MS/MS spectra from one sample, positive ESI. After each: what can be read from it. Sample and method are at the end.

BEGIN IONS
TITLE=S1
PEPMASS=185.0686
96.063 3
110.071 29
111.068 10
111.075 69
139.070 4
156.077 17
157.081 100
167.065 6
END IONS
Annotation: Losses from the precursor: C2H2O3 to 111.068. Small ions: 110.071 C5H8N3+. RT 1.9 min.

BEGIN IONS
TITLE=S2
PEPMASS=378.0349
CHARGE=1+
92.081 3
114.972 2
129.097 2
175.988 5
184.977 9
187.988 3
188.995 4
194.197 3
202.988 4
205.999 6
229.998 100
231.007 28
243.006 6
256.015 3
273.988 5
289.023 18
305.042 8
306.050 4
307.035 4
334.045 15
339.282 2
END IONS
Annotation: Losses from the precursor: CO2 to 334.045. RT 1.9 min.

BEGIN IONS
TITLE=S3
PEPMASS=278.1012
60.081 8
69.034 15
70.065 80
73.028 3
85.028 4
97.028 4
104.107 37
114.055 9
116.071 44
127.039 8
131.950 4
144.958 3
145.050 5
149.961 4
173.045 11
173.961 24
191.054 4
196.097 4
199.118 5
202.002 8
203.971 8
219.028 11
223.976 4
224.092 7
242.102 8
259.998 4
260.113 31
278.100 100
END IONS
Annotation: Losses from the precursor: C3H9N to 219.028. Small ions: 173.045 C7H9O5+, 145.050 C6H9O4+, 127.039 C6H7O3+, 116.071 C5H10NO2+, 114.055 C5H8NO2+, 104.107 C5H14NO+, 85.028 C4H5O2+, 70.065 C4H8N+, 69.034 C4H5O+, 60.081 C3H10N+. Formula candidates: C14H16NO5+ 0.16. RT 1.9 min.

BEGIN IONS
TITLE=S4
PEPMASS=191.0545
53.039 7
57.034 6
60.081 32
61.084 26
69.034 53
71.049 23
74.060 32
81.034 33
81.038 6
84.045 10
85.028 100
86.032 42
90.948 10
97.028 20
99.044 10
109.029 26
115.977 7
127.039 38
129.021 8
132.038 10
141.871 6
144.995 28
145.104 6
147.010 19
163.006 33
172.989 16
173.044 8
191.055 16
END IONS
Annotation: Likely formula C7H10O6 ([M+H]+, ion C7H11O6+). Confidence 0.79. RT 1.9 min.
Candidates for C7H10O6 [M+H]+, with the chance of each: O=C1CC2OC(C(O)O)C(O)C2O1 (5%); 2,3,4,5-tetrahydroxy-5-(hydroxymethyl)cyclohex-2-en-1-one, O=C1CC(O)(CO)C(O)C(O)=C1O (4%); 3-Dehydroquinic acid, O=C1CC(O)(C(=O)O)CC(O)C1O (4%); none of these (87%)
Fragment ions: 53.039 C4H5+; 57.034 C3H5O+; 69.034 C4H5O+; 71.049 C4H7O+; 81.034 C5H5O+; 85.028 C4H5O2+; 97.028 C5H5O2+ loss of C2H6O4; 99.044 C5H7O2+ loss of C2H4O4; 109.029 C6H5O2+ loss of CH6O4; 127.039 C6H7O3+ loss of CH2O2 + H2O; 173.044 C7H9O5+ loss of H2O; 191.055 C7H11O6+ precursor

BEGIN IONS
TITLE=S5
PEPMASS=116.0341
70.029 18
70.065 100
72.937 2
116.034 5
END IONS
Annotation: Ion formula C4H6NO3+; adduct and structure open. This ion alone may not settle the call. Some main peaks are unassigned, so the spectrum may be mixed. RT 2.0 min.

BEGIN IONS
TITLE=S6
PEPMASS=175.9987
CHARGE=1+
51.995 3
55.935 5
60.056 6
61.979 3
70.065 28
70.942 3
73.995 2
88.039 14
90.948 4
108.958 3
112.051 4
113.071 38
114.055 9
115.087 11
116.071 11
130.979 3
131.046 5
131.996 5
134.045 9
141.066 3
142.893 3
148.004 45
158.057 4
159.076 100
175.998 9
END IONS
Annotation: Ion formula C3H7NNaO4S+; adduct and structure open. This ion alone may not settle the call. Some main peaks are unassigned, so the spectrum may be mixed. RT 1.7 min.

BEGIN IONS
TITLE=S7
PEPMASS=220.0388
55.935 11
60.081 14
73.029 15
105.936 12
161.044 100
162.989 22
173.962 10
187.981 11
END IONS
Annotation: Small ions: 161.044 C6H9O5+, 73.029 C3H5O2+, 60.081 C3H10N+. RT 1.8 min.

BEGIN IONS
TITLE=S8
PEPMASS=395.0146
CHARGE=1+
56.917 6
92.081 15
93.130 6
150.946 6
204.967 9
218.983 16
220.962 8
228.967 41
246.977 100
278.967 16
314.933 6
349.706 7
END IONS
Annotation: Likely inorganic or metal-containing ion. Confidence 0.65. RT 2.0 min.

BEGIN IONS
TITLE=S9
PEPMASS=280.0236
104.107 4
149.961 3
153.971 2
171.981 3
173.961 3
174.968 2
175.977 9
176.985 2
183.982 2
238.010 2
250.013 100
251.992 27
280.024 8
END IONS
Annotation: Losses from the precursor: C2H4 to 251.992, CH2O to 250.013. RT 1.9 min.

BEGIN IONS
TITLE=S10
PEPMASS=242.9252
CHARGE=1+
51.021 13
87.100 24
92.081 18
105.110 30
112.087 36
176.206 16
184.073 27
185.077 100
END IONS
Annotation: Likely inorganic or metal-containing ion. A better scan would help confirm this. Confidence 0.78. RT 1.5 min.

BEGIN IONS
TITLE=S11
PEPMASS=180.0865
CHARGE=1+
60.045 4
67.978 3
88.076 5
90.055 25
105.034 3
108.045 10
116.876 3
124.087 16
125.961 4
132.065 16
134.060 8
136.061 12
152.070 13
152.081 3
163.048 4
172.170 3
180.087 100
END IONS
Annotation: Likely formula C6H13NO5 ([M+H]+, ion C6H14NO5+). Confidence 0.85. RT 2.2 min.
Candidates for C6H13NO5 [M+H]+, with the chance of each: Tricine, O=C(O)CNC(CO)(CO)CO (12%); Glucosamine, NC1C(O)OC(CO)C(O)C1O (5%); none of these (83%)
Fragment ions: 60.045 C2H6NO+; 88.076 C4H10NO+ loss of C2H4O4; 90.055 C3H8NO2+ loss of C3H6O3; 108.045 C6H6NO+ loss of H8O4; 132.065 C5H10NO3+ loss of CH4O2; 136.061 C4H10NO4+ loss of C2H4O; 180.087 C6H14NO5+ precursor

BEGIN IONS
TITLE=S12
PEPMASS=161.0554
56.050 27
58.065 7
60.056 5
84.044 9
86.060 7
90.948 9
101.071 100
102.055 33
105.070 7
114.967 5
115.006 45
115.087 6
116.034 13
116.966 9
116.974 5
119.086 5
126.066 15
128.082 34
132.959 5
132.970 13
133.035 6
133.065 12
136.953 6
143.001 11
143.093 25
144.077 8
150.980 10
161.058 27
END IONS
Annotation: Likely formula C5H8N2O4 ([M+H]+, ion C5H9N2O4+). Likely class: Carboxylic acids and derivatives. A better scan would help confirm this. Confidence 0.82. RT 1.9 min.
Candidates for C5H8N2O4 [M+H]+, with the chance of each: 4-amino-2-formamido-4-oxobutanoic acid, NC(=O)CC(NC=O)C(=O)O (39%); 2-amino-4-formamido-4-oxobutanoic acid, NC(CC(=O)NC=O)C(=O)O (4%); none of these (57%)
Fragment ions: 56.050 C3H6N+; 58.065 C3H8N+; 84.044 C4H6NO+ loss of CH3NO3; 86.060 C4H8NO+ loss of CHNO3; 102.055 C4H8NO2+ loss of CHNO2; 116.034 C4H6NO3+ loss of CH3NO

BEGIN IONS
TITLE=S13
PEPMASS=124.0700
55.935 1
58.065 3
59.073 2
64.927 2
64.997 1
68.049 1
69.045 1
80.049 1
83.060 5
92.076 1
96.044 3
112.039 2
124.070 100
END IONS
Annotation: Losses from the precursor: C3H9N to 64.997. RT 2.2 min.

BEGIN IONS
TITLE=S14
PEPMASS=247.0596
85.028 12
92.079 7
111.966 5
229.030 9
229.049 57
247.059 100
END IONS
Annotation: Likely formula C13H10O5 ([M+H]+, ion C13H11O5+). Confidence 0.80. RT 1.6 min.
Candidates for C13H10O5 [M+H]+, with the chance of each: Citromycin, Cc1cc(=O)c2c(o1)-c1cc(O)c(O)cc1OC2 (26%); none of these (74%)
Fragment ions: 85.028 C4H5O2+; 229.049 C13H9O4+ loss of H2O; 247.059 C13H11O5+ precursor

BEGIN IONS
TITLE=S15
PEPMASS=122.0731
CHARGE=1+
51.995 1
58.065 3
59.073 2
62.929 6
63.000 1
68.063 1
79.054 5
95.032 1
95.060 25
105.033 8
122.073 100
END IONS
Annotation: Ion formula probably C5H13ClN+. The call may need more than this one scan. RT 2.4 min.

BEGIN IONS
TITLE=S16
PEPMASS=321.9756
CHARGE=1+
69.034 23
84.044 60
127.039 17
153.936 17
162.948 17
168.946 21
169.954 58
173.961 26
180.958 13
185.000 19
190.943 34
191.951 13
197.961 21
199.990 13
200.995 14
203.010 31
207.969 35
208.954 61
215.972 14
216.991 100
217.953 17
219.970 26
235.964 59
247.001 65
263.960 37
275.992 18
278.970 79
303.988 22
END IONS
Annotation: Likely inorganic or metal-containing ion. Confidence 0.65. RT 2.3 min.

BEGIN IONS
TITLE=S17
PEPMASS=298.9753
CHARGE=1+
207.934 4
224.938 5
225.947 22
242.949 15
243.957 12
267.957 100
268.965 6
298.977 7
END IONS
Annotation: Likely inorganic or metal-containing ion. Confidence 0.80. RT 1.7 min.

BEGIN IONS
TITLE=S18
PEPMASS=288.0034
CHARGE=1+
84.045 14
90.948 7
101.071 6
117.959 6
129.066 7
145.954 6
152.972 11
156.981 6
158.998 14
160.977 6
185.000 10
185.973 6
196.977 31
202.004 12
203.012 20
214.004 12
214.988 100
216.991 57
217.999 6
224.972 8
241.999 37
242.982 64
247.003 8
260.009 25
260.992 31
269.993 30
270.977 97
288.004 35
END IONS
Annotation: Losses from the precursor: NH3 to 270.977, HCN to 260.992, CH3NO to 242.982, CH2O2 to 241.999. Small ions: 84.045 C4H6NO+. RT 2.3 min.

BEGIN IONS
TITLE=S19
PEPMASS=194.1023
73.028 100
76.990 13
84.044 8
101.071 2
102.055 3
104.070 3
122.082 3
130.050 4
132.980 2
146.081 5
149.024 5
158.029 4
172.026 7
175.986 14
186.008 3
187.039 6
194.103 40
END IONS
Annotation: Ion formula probably C7H16NO5+. Confidence 0.72. RT 2.4 min.
Fragment ions: 73.028 C3H5O2+; 84.044 C4H6NO+; 146.081 C6H12NO3+ loss of CH4O2; 194.103 C7H16NO5+ precursor

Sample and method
Sample origin: Homo sapiens
Material: serum
Method: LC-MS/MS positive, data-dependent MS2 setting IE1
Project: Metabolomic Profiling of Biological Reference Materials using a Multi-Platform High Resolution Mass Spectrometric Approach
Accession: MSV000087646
